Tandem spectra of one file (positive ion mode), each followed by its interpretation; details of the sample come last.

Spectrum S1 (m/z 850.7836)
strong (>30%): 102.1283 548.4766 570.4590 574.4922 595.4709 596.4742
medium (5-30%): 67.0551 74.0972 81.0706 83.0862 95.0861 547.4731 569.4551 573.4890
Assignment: Low-mass fragments fit 102.1283 C6H16N+, 95.0861 C7H11+, 83.0862 C6H11+, 81.0706 C6H9+, 74.0972 C4H12N+, 67.0551 C5H7+. The spectrum may be mixed. RT 1110 s. CE 27.5.

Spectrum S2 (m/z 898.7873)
strong (>30%): 71.0862 [C5H11+] 81.0705 [C6H9+] 95.0861 [C7H11+] 97.0079 109.1016 [C8H13+] 121.1016 [C9H13+] 122.0816 218.9205 226.9519 321.2404 549.4794 [C34H63NO4+•] 601.5100 [C38H67NO4+•] 627.5260 [C40H69NO4+•] 642.5156
Assignment: Tentative composition C57H104NO6+. Estimated probability 0.53. RT 1111 s. CE 27.5.

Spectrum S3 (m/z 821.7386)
strong (>30%): 67.0551 [C5H7+] 69.0707 [C5H9+] 81.0706 [C6H9+] 83.0862 [C6H11+] 95.0861 [C7H11+] 97.1017 [C7H13+] 109.1016 [C8H13+] 121.1015 [C9H13+] 135.1171 [C10H15+] 547.4667 548.4748 549.4801 [C34H63NO4+•] 550.4837 [C34H64NO4+]
medium (5-30%): 71.0863 [C5H11+]
Assignment: Tentative composition C50H97N2O6+. This ion alone may not settle the call. Estimated probability 0.75. RT 1114 s. CE 27.5.

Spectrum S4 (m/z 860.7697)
strong (>30%): 60.0816 [C3H10N+]
medium (5-30%): 60.0565 81.0706 [C6H9+] 83.0862 [C6H11+] 84.9120 88.1127 [C5H14N+] 95.0863 [C7H11+] 97.0081 109.1014 [C8H13+] 237.2223 [C16H29O+] 277.2165 [C18H29O2+] 307.9319 549.4881 [C35H65O4+] 589.4809
Assignment: Tentative composition C54H102NO6+. This scan alone may not settle the call. Estimated probability 0.73. RT 1116 s. CE 27.5.

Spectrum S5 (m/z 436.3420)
strong (>30%): 97.0087 149.0236 [C8H5O3+]
medium (5-30%): 57.0708 [C4H9+] 71.0863 [C5H11+] 74.0972 96.9223 97.0052 106.9512 133.0864 167.0345 [C8H7O4+] 191.0704 [C11H11O3+] 209.0815 [C11H13O4+] 228.8300 232.9085
Assignment: Likely formula C26H42O4 ([M+NH4]+, ion C26H46NO4+). Likely class: Benzene and substituted derivatives. Estimated probability 0.94. RT 1116 s. CE 27.5.
Candidates for C26H42O4 [M+NH4]+, with the chance of each: Diisononyl phthalate, CC(C)CCCCCCOC(=O)c1ccccc1C(=O)OCCCCCCC(C)C: 0.26; 3-O-pentadecyl 1-O-propyl benzene-1,3-dicarboxylate, CCCCCCCCCCCCCCCOC(=O)c1cccc(C(=O)OCCC)c1: 0.06; Dinonyl phthalate, CCCCCCCCCOC(=O)c1ccccc1C(=O)OCCCCCCCCC: 0.04; bis(2-ethylheptyl) benzene-1,2-dicarboxylate, CCCCCC(CC)COC(=O)c1ccccc1C(=O)OCC(CC)CCCCC: 0.04; other: 0.60

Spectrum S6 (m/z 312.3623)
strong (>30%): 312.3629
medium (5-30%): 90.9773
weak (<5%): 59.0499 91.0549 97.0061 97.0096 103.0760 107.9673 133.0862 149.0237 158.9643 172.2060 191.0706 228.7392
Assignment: Low-mass fragments fit 172.2060 C11H26N+, 103.0760 C5H11O2+, 91.0549 C7H7+, 59.0499 C3H7O+. Often a marker: 91.0549 (benzyl or tropylium); isomers are possible. RT 1118 s. CE 27.5.

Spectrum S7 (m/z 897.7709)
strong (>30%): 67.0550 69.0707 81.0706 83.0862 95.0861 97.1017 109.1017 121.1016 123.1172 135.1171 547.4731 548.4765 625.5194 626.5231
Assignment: Tentative composition C57H102NO6+. Likely class: Glycerolipids. What was isolated is the M+1 isotope of that ion. Estimated probability 0.90. RT 1120 s. CE 27.5.

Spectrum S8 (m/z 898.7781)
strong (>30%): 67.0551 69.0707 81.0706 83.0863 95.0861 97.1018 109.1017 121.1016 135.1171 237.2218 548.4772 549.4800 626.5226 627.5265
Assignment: Tentative composition C57H102NO6+. Likely class: Glycerolipids. What was isolated is the M+2 isotope of that ion. Estimated probability 0.89. RT 1121 s. CE 27.5.

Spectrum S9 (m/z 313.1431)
strong (>30%): 91.0549 [C7H7+] 149.0237 [C8H5O3+]
medium (5-30%): 159.0209 191.0706 [C11H11O3+] 209.0813 [C11H13O4+] 215.0836 275.1412
weak (<5%): 57.0708 [C4H9+] 59.0500 [C3H7O+] 97.0087 219.0787
Assignment: Likely Benzyl butyl phthalate, CCCCOC(=O)c1ccccc1C(=O)OCc1ccccc1 or a close isomer (C19H20O4, [M+H]+). Likely class: Benzene and substituted derivatives. Estimated probability 0.83. RT 1123 s. CE 27.5.
Candidates for C19H20O4 [M+H]+, with the chance of each: Benzyl butyl phthalate, CCCCOC(=O)c1ccccc1C(=O)OCc1ccccc1: 0.83; other: 0.17

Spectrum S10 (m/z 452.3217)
strong (>30%): 89.0604 [C4H9O2+] 133.0862 [C6H13O3+] 145.1226 [C8H17O2+] 155.0705 [C8H11O3+] 163.1331 [C8H19O3+] 317.1965
medium (5-30%): 97.0064 107.0708 [C4H11O3+] 149.1174 [C7H17O3+] 157.0862 [C8H13O3+] 173.0810 [C8H13O4+] 217.1074 [C10H17O5+] 239.1492 [C10H23O6+] 255.1595
Assignment: [M+NH4]+ of C22H42O8, probably Bis[2-(2-butoxyethoxy)ethyl] hexandioate, CCCCOCCOCCOC(=O)CCCCC(=O)OCCOCCOCCCC. Estimated probability 0.72. RT 1124 s. CE 27.5.
Candidates for C22H42O8 [M+NH4]+, with the chance of each: Bis[2-(2-butoxyethoxy)ethyl] hexandioate, CCCCOCCOCCOC(=O)CCCCC(=O)OCCOCCOCCCC: 0.72; other: 0.28

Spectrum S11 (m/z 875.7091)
strong (>30%): 875.7109 [C55H96NaO6+ (precursor)]
medium (5-30%): 81.0706 [C6H9+] 547.4734 569.4551 [C35H62NaO4+] 597.4871 [C37H66NaO4+] 599.5046 621.4866 [C39H66NaO4+]
weak (<5%): 83.0862 [C6H11+] 95.0862 [C7H11+] 121.1016 [C9H13+] 135.1171 [C10H15+] 311.2585 593.4547 [C37H62NaO4+] 619.4703 [C39H64NaO4+]
Assignment: Likely formula C55H96O6 ([M+Na]+, ion C55H96NaO6+). Likely class: Glycerolipids. This scan alone may not settle the call. Estimated probability 0.89. RT 1125 s. CE 27.5.

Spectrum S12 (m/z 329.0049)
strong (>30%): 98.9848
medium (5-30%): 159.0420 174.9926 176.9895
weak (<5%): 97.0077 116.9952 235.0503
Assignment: Tentative composition C9H19Cl3O4P+. What was isolated is the M+2 isotope of that ion. RT 1126 s. CE 27.5.

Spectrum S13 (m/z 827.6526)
strong (>30%): 69.0706 [C5H9+] 71.0864 [C5H11+] 81.0706 [C6H9+] 83.0861 [C6H11+] 95.0862 [C7H11+] 97.0084 109.1017 [C8H13+] 121.1018 [C9H13+] 123.1175 [C9H15+] 261.2218 [C18H29O+] 311.2581 [C19H35O3+] 313.2749 [C19H37O3+] 549.4862 571.4705
Assignment: Tentative composition C50H92KO6+. RT 1126 s. CE 27.5.

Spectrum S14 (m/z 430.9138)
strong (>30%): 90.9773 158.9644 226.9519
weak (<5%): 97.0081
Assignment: Reads as salt cluster ion (C6H6O12Na7+). Estimated probability 0.84. RT 1128 s. CE 27.5.

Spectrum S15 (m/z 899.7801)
strong (>30%): 81.0706 [C6H9+] 95.0861 [C7H11+] 351.2300 [C19H31N2O4+] 549.4888 571.4706 [C32H63N2O6+] 621.4890 [C36H65N2O6+] 643.4708 645.4863 [C38H65N2O6+]
medium (5-30%): 67.0551 [C5H7+] 71.0863 [C5H11+] 83.0862 [C6H11+] 99.9683 109.1017 [C8H13+] 623.5042 [C36H67N2O6+]
Assignment: Composition C56H103N2O6+; not identified further. This ion alone may not settle the call. Estimated probability 0.95. The spectrum may be mixed. RT 1130 s. CE 27.5.

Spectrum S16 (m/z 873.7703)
strong (>30%): 67.0551 [C5H7+] 69.0707 [C5H9+] 81.0706 [C6H9+] 83.0863 [C6H11+] 95.0861 [C7H11+] 97.1018 [C7H13+] 109.1016 [C8H13+] 123.1173 [C9H15+] 135.1171 [C10H15+] 351.2301 [C19H31N2O4+] 523.4731 [C33H63O4+] 545.4552 [C30H61N2O6+] 576.5076 617.4553
Assignment: Tentative composition C54H101N2O6+. This ion alone may not settle the call. Estimated probability 0.89. RT 1131 s. CE 27.5.

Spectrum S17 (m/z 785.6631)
strong (>30%): 785.6644 [C48H90NaO6+ (precursor)]
medium (5-30%): 57.0708 [C4H9+] 71.0864 [C5H11+] 83.0863 [C6H11+] 95.0863 [C7H11+] 507.4419 509.4584 521.4578 529.4244 [C32H58NaO4+] 531.4393 [C32H60NaO4+] 535.4736 543.4400 [C33H60NaO4+] 557.4557 [C34H62NaO4+]
weak (<5%): 109.1018 [C8H13+]
Assignment: Likely formula C48H90O6 ([M+Na]+, ion C48H90NaO6+). Likely class: Glycerolipids. Estimated probability 0.97. RT 1132 s. CE 27.5.

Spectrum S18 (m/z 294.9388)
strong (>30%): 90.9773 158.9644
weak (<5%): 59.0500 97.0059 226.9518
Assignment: Reads as inorganic or metal-containing ion. Estimated probability 0.80. RT 1132 s. CE 27.5.

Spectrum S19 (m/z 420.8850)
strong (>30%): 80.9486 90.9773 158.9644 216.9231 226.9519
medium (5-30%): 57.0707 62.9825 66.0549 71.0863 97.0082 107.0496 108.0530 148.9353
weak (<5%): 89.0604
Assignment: Reads as inorganic or metal-containing ion. Estimated probability 0.80. RT 1134 s. CE 27.5.

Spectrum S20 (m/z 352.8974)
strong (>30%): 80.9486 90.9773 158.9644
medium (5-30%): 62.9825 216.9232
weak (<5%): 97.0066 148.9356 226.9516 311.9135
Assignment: Reads as inorganic or metal-containing ion. Estimated probability 0.80. RT 1134 s. CE 27.5.

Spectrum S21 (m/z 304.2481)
strong (>30%): 111.1173 [C8H15+]
medium (5-30%): 69.0707 [C5H9+] 199.1696 [C12H23O2+]
weak (<5%): 71.0499 82.9456 91.0549 97.0066 113.0602
Assignment: [M+NH4]+ of C16H30O4, probably 2,2,4-Trimethyl-1,3-pentadienol diisobutyrate, CC(C)C(=O)OCC(C)(C)C(OC(=O)C(C)C)C(C)C. Likely class: Carboxylic acids and derivatives. Estimated probability 0.88. RT 1135 s. CE 27.5.
Candidates for C16H30O4 [M+NH4]+, with the chance of each: 2,2,4-Trimethyl-1,3-pentadienol diisobutyrate, CC(C)C(=O)OCC(C)(C)C(OC(=O)C(C)C)C(C)C: 0.88; (3-butanoyloxy-2,2,4-trimethylpentyl) butanoate, CCCC(=O)OCC(C)(C)C(OC(=O)CCC)C(C)C: 0.04; other: 0.08

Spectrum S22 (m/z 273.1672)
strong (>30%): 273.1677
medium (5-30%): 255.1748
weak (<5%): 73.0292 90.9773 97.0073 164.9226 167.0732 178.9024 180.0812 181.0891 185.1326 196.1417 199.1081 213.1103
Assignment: Composition C12H26NaO5+; not identified further. This ion alone may not settle the call. RT 1135 s. CE 27.5.

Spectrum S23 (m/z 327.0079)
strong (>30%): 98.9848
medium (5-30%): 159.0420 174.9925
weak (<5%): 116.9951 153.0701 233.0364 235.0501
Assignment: Tentative composition C9H19Cl3O4P+. RT 1136 s. CE 27.5.

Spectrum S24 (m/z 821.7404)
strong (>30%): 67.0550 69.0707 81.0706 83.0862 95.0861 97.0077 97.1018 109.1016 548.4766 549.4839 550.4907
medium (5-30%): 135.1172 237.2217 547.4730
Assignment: Tentative composition C51H98NO6+. Likely class: Glycerolipids. What was isolated is the M+1 isotope of that ion. Estimated probability 0.87. RT 1137 s. CE 27.5.

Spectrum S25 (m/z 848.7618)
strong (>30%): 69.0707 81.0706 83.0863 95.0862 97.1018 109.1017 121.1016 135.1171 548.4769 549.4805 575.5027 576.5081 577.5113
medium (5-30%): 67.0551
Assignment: Composition C53H100NO6+; not identified further. Likely class: Glycerolipids. What was isolated is the M+2 isotope of that ion. Estimated probability 0.95. RT 1137 s. CE 27.5.

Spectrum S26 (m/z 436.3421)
strong (>30%): 149.0237 [C8H5O3+] 167.0343 [C8H7O4+]
medium (5-30%): 57.0707 [C4H9+] 71.0863 [C5H11+] 74.0971 87.0450 [C4H7O2+] 89.0603 96.9224 97.0060 97.0094 164.9210 191.0709 [C11H11O3+] 209.0813 [C11H13O4+] 232.9082
Assignment: [M+NH4]+ of C26H42O4; a weak lead is Diisononyl phthalate, CC(C)CCCCCCOC(=O)c1ccccc1C(=O)OCCCCCCC(C)C or something close to it. Likely class: Benzene and substituted derivatives. Estimated probability 0.56. RT 1137 s. CE 27.5.
Candidates for C26H42O4 [M+NH4]+, with the chance of each: Diisononyl phthalate, CC(C)CCCCCCOC(=O)c1ccccc1C(=O)OCCCCCCC(C)C: 0.26; Dinonyl phthalate, CCCCCCCCCOC(=O)c1ccccc1C(=O)OCCCCCCCCC: 0.04; other: 0.70

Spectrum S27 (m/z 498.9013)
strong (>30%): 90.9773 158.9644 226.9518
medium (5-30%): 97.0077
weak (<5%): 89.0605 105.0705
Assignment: Reads as salt cluster ion (C7H3O10F6Na6+). Estimated probability 0.96. RT 1138 s. CE 27.5.

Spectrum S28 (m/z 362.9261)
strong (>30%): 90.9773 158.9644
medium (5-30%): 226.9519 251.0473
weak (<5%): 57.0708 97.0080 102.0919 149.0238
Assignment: Reads as salt cluster ion (C5H5O10Na6+). Estimated probability 0.94. RT 1139 s. CE 27.5.

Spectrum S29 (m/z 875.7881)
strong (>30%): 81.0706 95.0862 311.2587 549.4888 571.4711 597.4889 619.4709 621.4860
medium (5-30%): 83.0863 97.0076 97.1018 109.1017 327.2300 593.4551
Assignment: Tentative composition C55H104NO6+. What was isolated is the M+1 isotope of that ion. Estimated probability 0.73. The spectrum may be mixed. RT 1139 s. CE 27.5.

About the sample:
Sample origin: Homo sapiens
MS platform: Thermo Q Exactive Orbitrap
Strain: TERT-hWA
Material: Adipocyte spheroids
Treatment: adipogenic differentiation cocktail
Method: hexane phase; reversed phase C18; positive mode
Extract: hexane phase
Time: day 12
Project: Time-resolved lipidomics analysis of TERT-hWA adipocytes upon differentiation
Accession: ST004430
